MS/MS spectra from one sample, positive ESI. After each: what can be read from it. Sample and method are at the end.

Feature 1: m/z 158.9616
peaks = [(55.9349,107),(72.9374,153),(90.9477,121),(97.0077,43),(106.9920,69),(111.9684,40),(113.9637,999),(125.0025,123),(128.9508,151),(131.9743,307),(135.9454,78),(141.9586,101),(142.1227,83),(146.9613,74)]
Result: Reads as inorganic or metal-containing ion. Confidence 0.80. tR 0.7 min.

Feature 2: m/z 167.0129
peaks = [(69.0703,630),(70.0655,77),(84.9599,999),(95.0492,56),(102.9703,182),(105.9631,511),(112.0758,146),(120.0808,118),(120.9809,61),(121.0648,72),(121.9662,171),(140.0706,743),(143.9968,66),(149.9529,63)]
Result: Reads as inorganic or metal-containing ion. A better scan would help confirm this. Confidence 0.78. tR 0.8 min.

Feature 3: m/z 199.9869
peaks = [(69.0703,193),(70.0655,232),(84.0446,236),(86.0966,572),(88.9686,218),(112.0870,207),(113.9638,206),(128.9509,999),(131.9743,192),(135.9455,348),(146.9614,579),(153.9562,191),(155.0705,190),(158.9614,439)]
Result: Reads as inorganic or metal-containing ion. Confidence 0.80. tR 0.7 min.

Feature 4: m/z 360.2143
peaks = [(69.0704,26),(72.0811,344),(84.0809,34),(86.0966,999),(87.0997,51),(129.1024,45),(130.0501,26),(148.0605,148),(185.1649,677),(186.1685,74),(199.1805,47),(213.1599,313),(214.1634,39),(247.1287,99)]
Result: Tentatively Ile-Val-Glu, CCC(C)C(N)C(=O)NC(C(=O)NC(CCC(=O)O)C(=O)O)C(C)C or a related isomer (C16H29N3O6, [M+H]+). Confidence 0.51. tR 0.7 min.
Possible structures for C16H29N3O6 [M+H]+ (probability): 0.18 Leu-Val-Glu, CC(C)CC(N)C(=O)NC(C(=O)NC(CCC(=O)O)C(=O)O)C(C)C; 0.09 Ile-Val-Glu, CCC(C)C(N)C(=O)NC(C(=O)NC(CCC(=O)O)C(=O)O)C(C)C; 0.04 Val-Leu-Glu, CC(C)CC(NC(=O)C(N)C(C)C)C(=O)NC(CCC(=O)O)C(=O)O; 0.69 other
Peak assignments: 72.0811: C4H10N+; 86.0966: C5H12N+; 129.1024: C6H13N2O+; 148.0605: C5H10NO4+; 185.1649: C10H21N2O+; 199.1805: C11H23N2O+; 213.1599: C11H21N2O2+; 247.1287: C10H19N2O5+

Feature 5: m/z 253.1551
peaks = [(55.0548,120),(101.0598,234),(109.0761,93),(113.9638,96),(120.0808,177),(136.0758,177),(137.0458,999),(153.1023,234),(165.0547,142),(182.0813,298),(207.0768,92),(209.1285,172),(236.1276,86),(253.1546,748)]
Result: The ion is C13H21N2O3+. A better scan would help confirm this. Confidence 0.91. tR 0.5 min.
Peak assignments: 55.0548: C4H7+; 101.0598: C5H9O2+; 109.0761: C6H9N2+; 120.0808: C8H10N+; 136.0758: C8H10NO+; 153.1023: C8H13N2O+; 165.0547: C9H9O3+ (loss of C4H12N2); 182.0813: C9H12NO3+ (loss of C4H9N); 209.1285: C11H17N2O2+ (loss of C2H4O); 236.1276: C13H18NO3+ (loss of NH3); 253.1546: precursor

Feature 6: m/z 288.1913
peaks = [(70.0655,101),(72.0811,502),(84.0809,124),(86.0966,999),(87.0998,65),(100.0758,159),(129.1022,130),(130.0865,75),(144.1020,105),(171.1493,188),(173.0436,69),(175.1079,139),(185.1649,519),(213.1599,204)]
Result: Tentatively Ile-Val-Gly, CCC(C)C(N)C(=O)NC(C(=O)NCC(=O)O)C(C)C or a related isomer (C13H25N3O4, [M+H]+). Confidence 0.50. tR 0.6 min.
Possible structures for C13H25N3O4 [M+H]+ (probability): 0.43 Ile-Val-Gly, CCC(C)C(N)C(=O)NC(C(=O)NCC(=O)O)C(C)C; 0.04 Val-Ile-Gly, CCC(C)C(NC(=O)C(N)C(C)C)C(=O)NCC(=O)O; 0.53 other
Peak assignments: 70.0655: C4H8N+; 72.0811: C4H10N+; 84.0809: C5H10N+; 86.0966: C5H12N+; 100.0758: C5H10NO+; 129.1022: C6H13N2O+; 130.0865: C6H12NO2+; 144.1020: C7H14NO2+; 171.1493: C9H19N2O+; 175.1079: C7H15N2O3+; 185.1649: C10H21N2O+; 213.1599: C11H21N2O2+ (loss of C2H5NO2)

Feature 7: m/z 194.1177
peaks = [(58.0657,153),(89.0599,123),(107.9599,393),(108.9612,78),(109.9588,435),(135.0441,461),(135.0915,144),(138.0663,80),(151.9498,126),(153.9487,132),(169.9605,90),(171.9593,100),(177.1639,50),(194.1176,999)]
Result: Likely formula C11H15NO2 ([M+H]+, ion C11H16NO2+). tR 0.8 min.

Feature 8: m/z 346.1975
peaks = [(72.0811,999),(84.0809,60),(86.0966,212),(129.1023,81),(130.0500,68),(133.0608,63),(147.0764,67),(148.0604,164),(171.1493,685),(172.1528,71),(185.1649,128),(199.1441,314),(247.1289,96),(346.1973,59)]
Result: Tentatively Val-Val-Glu, CC(C)C(N)C(=O)NC(C(=O)NC(CCC(=O)O)C(=O)O)C(C)C or a related isomer (C15H27N3O6, [M+H]+). Confidence 0.51. tR 0.5 min.
Possible structures for C15H27N3O6 [M+H]+ (probability): 0.42 Val-Val-Glu, CC(C)C(N)C(=O)NC(C(=O)NC(CCC(=O)O)C(=O)O)C(C)C; 0.03 Val-Glu-Val, CC(C)C(N)C(=O)NC(CCC(=O)O)C(=O)NC(C(=O)O)C(C)C; 0.55 other
Peak assignments: 72.0811: C4H10N+; 84.0809: C5H10N+; 86.0966: C5H12N+; 129.1023: C6H13N2O+; 130.0500: C5H8NO3+; 133.0608: C4H9N2O3+; 147.0764: C5H11N2O3+; 148.0604: C5H10NO4+; 171.1493: C9H19N2O+; 185.1649: C10H21N2O+; 199.1441: C10H19N2O2+; 247.1289: C10H19N2O5+ (loss of C5H9NO); 346.1973: precursor

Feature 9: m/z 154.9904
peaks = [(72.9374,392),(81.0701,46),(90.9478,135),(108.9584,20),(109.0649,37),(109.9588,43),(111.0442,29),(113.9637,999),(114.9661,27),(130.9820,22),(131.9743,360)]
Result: Reads as inorganic or metal-containing ion. Confidence 0.80. tR 0.7 min.

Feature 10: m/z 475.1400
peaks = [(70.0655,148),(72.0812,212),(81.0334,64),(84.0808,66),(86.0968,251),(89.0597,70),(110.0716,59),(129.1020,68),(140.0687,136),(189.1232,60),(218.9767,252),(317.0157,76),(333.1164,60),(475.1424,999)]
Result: Small ions: 89.0597 C4H9O2+, 86.0968 C5H12N+, 84.0808 C5H10N+, 72.0812 C4H10N+, 70.0655 C4H8N+. Often a marker: 89.0597 (polyethylene glycol unit), 86.0968 (leucine or isoleucine immonium), 84.0808 (lysine or pipecolate immonium); isomers are possible. Formula: undetermined. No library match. tR 0.7 min.

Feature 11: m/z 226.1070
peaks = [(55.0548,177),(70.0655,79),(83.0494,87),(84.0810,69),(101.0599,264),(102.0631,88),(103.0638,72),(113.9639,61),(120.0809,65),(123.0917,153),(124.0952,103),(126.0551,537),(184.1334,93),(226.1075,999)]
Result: Likely formula C11H15NO4 ([M+H]+, ion C11H16NO4+). Confidence 0.83. tR 0.6 min.
Possible structures for C11H15NO4 [M+H]+ (probability): 0.09 5-(3-hydroxy-2-methyl-4-oxo-1-pyridinyl)pentanoic acid, Cc1c(O)c(=O)ccn1CCCCC(=O)O; 0.05 Cc1cc(O)cc(=O)n1CCCCC(=O)O (in silico); 0.86 other
Peak assignments: 55.0548: C4H7+; 70.0655: C4H8N+; 83.0494: C5H7O+; 84.0810: C5H10N+; 101.0599: C5H9O2+; 120.0809: C8H10N+; 126.0551: C6H8NO2+; 226.1075: precursor

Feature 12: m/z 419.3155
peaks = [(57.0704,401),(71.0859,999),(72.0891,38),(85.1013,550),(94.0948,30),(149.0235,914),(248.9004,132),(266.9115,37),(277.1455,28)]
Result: Likely formula C26H42O4 ([M+H]+, ion C26H43O4+). Confidence 0.98. tR 0.1 min.
Possible structures for C26H42O4 [M+H]+ (probability): 0.30 Diisononyl phthalate, CC(C)CCCCCCOC(=O)c1ccccc1C(=O)OCCCCCCC(C)C; 0.05 Bis(3,5,5-trimethylhexyl) phthalate, CC(CCOC(=O)c1ccccc1C(=O)OCCC(C)CC(C)(C)C)CC(C)(C)C; 0.03 bis(2,4-dimethylheptyl) benzene-1,2-dicarboxylate, CCCC(C)CC(C)COC(=O)c1ccccc1C(=O)OCC(C)CC(C)CCC; 0.62 other
Peak assignments: 57.0704: C4H9+; 71.0859: C5H11+; 85.1013: C6H13+; 149.0235: C8H5O3+

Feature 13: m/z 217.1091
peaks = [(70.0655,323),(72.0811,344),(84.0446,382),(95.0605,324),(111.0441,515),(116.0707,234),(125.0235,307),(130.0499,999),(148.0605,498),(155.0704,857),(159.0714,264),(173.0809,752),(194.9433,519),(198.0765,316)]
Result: Small ions: 95.0605 C5H7N2+, 84.0446 C4H6NO+, 72.0811 C4H10N+, 70.0655 C4H8N+. Often a marker: 84.0446 (glutamate or glutamine fragment), 70.0655 (proline immonium); isomers are possible. Formula: undetermined. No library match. tR 0.7 min.

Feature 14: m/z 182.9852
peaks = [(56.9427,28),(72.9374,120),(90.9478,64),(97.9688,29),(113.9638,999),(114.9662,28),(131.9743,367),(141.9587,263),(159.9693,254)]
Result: Reads as inorganic or metal-containing ion. Confidence 0.80. tR 0.7 min.

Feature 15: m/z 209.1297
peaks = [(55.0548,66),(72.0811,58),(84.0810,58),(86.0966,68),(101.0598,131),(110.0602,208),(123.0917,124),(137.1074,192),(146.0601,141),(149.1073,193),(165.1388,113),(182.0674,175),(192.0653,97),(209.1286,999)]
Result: Tentative composition C11H17N2O2+. Confidence 0.78. tR 0.6 min.
Peak assignments: 55.0548: C4H7+; 72.0811: C4H10N+; 84.0810: C5H10N+; 86.0966: C5H12N+; 101.0598: C5H9O2+; 110.0602: C6H8NO+ (loss of C5H9NO); 123.0917: C7H11N2+ (loss of C4H6O2); 137.1074: C8H13N2+ (loss of C3H4O2); 146.0601: C9H8NO+ (loss of C2H9NO); 149.1073: C9H13N2+ (loss of C2H4O2); 165.1388: C10H17N2+ (loss of CO2); 209.1286: precursor

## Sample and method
Source: Rattus norvegicus
Mass spectrometer: Q Exactive
Material: feces
Study: ONR RatStudy
Accession: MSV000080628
